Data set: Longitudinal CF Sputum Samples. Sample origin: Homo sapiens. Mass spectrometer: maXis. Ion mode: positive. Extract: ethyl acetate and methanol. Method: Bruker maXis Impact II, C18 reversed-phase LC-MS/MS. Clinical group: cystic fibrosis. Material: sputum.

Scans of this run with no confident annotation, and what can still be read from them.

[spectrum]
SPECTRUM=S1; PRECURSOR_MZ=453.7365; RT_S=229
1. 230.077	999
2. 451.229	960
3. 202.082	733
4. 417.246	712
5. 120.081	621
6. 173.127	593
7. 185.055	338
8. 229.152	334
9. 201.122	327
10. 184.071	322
Small ions: 120.081 C8H10N+.

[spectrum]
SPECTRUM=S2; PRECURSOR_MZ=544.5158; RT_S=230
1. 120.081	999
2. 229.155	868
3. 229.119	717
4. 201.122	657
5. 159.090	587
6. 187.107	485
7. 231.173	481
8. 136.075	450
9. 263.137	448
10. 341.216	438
Small ions: 136.075 C8H10NO+, 120.081 C8H10N+.

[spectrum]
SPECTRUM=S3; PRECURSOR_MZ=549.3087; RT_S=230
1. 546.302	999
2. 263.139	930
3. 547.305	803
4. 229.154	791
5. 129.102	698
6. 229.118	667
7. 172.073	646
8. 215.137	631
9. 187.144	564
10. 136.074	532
Small ions: 129.102 C6H13N2O+.

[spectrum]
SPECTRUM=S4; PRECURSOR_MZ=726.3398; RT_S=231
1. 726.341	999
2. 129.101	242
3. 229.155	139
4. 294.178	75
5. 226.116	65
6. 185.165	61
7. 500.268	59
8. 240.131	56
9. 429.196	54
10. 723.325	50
Unknown.

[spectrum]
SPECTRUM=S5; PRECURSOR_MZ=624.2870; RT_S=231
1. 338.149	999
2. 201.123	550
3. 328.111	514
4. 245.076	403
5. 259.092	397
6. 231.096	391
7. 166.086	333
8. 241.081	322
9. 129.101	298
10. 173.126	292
Likely formula C28H41N5O11 ([M+H]+, ion C28H42N5O11+). A better scan would help confirm this.
Fragment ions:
- 338.149 = C19H20N3O3+
- 328.111 = C25H14N+
- 259.092 = C10H15N2O6+
- 245.076 = C9H13N2O6+
- 241.081 = C10H13N2O5+
- 231.096 = C7H13N5O4+•
- 201.123 = C9H17N2O3+
- 166.086 = C9H12NO2+
- 129.101 = C6H13N2O+

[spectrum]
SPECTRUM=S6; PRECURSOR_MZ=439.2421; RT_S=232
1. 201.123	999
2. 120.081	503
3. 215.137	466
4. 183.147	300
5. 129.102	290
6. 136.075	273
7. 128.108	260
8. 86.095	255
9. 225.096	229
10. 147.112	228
Small ions: 147.112 C6H15N2O2+, 136.075 C8H10NO+, 129.102 C6H13N2O+.

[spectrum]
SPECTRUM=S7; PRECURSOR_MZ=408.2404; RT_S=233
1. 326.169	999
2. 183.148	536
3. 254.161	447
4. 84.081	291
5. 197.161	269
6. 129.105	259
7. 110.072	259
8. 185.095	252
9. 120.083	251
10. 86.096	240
Small ions: 86.096 C5H12N+.

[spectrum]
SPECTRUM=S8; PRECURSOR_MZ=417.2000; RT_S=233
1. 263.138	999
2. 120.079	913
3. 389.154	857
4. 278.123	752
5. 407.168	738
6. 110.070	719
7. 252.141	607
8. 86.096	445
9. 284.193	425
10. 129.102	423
Small ions: 129.102 C6H13N2O+, 86.096 C5H12N+.

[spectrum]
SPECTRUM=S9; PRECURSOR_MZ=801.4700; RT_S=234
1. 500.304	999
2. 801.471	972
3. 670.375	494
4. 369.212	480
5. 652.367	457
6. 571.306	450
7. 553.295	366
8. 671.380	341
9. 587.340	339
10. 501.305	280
Ion formula probably C36H65N8O12+.
Fragment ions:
- 801.471 = C36H65N8O12+ (precursor)
- 671.380 = C30H53N7O10+•
- 571.306 = C25H43N6O9+

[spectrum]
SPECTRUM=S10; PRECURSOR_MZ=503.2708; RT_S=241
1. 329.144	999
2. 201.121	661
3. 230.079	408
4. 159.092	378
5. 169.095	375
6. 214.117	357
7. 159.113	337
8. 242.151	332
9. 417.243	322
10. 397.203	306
Small ions: 159.113 C7H15N2O2+, 159.092 C10H11N2+.

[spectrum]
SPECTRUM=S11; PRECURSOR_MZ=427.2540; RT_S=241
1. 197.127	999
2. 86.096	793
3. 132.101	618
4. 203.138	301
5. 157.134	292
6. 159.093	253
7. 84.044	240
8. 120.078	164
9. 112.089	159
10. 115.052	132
Likely formula C20H34N4O6 ([M+H]+, ion C20H35N4O6+). Class: Polypeptides.
Fragment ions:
- 203.138 = C9H19N2O3+
- 132.101 = C6H14NO2+
- 86.096 = C5H12N+
- 84.044 = C4H6NO+

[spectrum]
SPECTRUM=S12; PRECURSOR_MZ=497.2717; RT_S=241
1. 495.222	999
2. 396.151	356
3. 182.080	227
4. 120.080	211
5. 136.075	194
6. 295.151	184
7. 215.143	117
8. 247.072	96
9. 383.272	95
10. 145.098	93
Small ions: 120.080 C8H10N+.

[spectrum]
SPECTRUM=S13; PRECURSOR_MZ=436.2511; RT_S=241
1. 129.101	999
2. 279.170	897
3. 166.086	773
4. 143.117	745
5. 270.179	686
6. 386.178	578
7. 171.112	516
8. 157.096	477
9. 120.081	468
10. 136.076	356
Small ions: 171.112 C8H15N2O2+, 136.076 C8H10NO+.

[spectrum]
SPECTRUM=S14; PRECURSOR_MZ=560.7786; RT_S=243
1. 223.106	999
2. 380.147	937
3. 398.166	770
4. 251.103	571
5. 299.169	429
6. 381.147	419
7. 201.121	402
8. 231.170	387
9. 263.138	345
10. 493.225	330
No confident match or formula.

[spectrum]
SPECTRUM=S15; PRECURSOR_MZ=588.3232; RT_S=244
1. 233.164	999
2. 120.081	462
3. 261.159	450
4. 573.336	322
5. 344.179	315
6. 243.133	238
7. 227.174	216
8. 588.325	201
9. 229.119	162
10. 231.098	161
Unknown.

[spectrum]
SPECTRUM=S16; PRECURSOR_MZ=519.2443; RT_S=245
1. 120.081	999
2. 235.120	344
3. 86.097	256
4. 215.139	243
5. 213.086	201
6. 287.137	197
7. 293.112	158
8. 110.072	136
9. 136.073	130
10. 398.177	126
Small ions: 120.081 C8H10N+, 86.097 C5H12N+.

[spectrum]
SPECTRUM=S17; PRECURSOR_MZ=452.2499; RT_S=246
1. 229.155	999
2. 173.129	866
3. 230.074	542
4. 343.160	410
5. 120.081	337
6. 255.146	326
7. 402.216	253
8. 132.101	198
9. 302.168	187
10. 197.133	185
Ion formula probably C20H38NO10+. This spectrum alone may not be enough to confirm it.

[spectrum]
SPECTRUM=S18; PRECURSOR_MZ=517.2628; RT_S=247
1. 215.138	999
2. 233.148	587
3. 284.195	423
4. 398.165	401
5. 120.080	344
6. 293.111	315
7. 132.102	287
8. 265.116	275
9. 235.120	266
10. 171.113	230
Ion formula probably C21H37N6O9+. This spectrum alone may not be enough to confirm it.
Fragment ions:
- 398.165 = C16H24N5O7+
- 235.120 = C13H17NO3+•
- 215.138 = C10H19N2O3+
- 171.113 = C8H15N2O2+
- 132.102 = C6H14NO2+
- 120.080 = C8H10N+

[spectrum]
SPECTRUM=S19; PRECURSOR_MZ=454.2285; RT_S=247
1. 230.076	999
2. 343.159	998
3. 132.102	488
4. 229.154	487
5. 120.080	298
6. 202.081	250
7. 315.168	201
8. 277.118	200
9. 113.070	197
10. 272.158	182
Candidate ion formulas, none certain: C20H32N5O7+ (score 0.09, explains 81%). Small ions: 132.102 C6H14NO2+, 120.080 C8H10N+, 113.070 C5H9N2O+.

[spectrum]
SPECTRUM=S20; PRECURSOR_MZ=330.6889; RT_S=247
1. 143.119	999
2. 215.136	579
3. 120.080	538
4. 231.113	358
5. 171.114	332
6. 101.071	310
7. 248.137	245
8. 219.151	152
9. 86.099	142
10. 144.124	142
Small ions: 120.080 C8H10N+, 101.071 C4H9N2O+.

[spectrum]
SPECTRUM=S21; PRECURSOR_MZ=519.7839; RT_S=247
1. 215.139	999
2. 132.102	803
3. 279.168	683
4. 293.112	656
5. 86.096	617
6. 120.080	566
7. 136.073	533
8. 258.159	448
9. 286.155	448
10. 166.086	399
Small ions: 166.086 C9H12NO2+, 132.102 C6H14NO2+, 120.080 C8H10N+, 86.096 C5H12N+.

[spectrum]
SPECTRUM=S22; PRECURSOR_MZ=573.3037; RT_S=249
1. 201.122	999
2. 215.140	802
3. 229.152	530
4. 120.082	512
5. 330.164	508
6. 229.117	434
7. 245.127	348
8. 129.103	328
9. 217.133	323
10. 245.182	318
Unassigned.

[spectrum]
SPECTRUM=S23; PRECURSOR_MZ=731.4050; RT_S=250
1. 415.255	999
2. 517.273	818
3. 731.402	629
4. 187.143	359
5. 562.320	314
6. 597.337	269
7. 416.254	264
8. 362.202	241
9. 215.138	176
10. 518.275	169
Ion formula probably C35H55N8O9+. A better scan would help confirm this.
Fragment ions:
- 731.402 = C35H55N8O9+ (precursor)
- 597.337 = C31H45N6O6+
- 415.255 = C20H31N8O2+
- 362.202 = C14H28N5O6+
- 215.138 = C10H19N2O3+
- 187.143 = C9H19N2O2+

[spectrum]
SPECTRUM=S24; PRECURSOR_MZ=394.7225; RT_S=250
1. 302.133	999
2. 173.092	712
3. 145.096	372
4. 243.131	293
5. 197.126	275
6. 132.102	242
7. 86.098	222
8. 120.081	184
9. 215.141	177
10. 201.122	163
Small ions: 173.092 C7H13N2O3+, 145.096 C6H13N2O2+, 120.081 C8H10N+.

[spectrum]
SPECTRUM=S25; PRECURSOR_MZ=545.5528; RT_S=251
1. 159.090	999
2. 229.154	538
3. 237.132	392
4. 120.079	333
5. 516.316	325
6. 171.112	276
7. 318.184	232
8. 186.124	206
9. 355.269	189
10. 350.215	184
Unknown.

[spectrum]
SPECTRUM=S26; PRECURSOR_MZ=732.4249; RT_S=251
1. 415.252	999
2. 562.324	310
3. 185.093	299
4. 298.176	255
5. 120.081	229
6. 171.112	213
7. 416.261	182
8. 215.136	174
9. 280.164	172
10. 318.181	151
Likely formula C36H57N7O9 ([M+H]+, ion C36H58N7O9+). A better scan would help confirm this.
Fragment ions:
- 416.261 = C17H34N7O5+
- 280.164 = C14H22N3O3+
- 171.112 = C8H15N2O2+
- 120.081 = C8H10N+

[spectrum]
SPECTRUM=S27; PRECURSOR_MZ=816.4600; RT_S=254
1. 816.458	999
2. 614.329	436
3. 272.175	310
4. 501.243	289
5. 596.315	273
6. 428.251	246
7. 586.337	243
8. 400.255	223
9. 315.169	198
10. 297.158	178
Ion formula probably C39H62N9O10+.
Fragment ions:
- 816.458 = C39H62N9O10+ (precursor)
- 586.337 = C33H48NO8+
- 428.251 = C20H30N9O2+
- 315.169 = C18H23N2O3+
- 297.158 = C18H21N2O2+
- 272.175 = C16H22N3O+

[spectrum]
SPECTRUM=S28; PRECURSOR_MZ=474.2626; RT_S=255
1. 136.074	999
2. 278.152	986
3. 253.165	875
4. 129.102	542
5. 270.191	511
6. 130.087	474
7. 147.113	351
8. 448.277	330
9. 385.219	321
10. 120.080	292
Small ions: 147.113 C6H15N2O2+, 129.102 C6H13N2O+, 120.080 C8H10N+.

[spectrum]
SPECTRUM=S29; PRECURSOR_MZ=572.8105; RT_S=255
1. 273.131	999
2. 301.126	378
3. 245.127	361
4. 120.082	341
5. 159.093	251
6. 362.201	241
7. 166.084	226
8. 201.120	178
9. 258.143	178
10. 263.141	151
No confident match or formula.

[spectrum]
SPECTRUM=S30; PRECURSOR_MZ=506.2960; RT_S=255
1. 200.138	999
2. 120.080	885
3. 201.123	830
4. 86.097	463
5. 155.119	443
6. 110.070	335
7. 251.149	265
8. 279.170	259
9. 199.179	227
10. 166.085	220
Ion formula probably C25H40N5O6+.
Fragment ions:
- 279.170 = C15H23N2O3+
- 201.123 = C9H17N2O3+
- 200.138 = C9H18N3O2+
- 120.080 = C8H10N+
- 86.097 = C5H12N+

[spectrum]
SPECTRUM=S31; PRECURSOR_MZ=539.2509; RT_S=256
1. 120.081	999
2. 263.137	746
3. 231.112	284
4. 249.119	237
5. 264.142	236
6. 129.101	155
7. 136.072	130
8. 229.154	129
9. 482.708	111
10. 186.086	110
Ion formula probably C28H35N4O7+. A better scan would help confirm this.
Fragment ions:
- 231.112 = C13H15N2O2+
- 229.154 = C11H21N2O3+
- 186.086 = C7H12N3O3+
- 120.081 = C8H10N+

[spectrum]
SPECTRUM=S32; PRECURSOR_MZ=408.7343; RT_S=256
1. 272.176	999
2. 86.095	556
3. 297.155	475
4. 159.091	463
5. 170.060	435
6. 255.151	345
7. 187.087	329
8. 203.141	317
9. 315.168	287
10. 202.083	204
Small ions: 159.091 C10H11N2+.

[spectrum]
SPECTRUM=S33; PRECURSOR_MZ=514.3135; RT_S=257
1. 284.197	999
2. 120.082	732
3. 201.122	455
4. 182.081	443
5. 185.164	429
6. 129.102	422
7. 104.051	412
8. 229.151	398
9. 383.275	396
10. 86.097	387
Small ions: 129.102 C6H13N2O+.

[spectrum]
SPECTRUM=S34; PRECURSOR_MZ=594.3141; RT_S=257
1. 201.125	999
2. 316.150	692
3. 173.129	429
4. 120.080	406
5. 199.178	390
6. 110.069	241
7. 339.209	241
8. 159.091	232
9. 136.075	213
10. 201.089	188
Small ions: 159.091 C10H11N2+, 136.075 C8H10NO+, 120.080 C8H10N+.
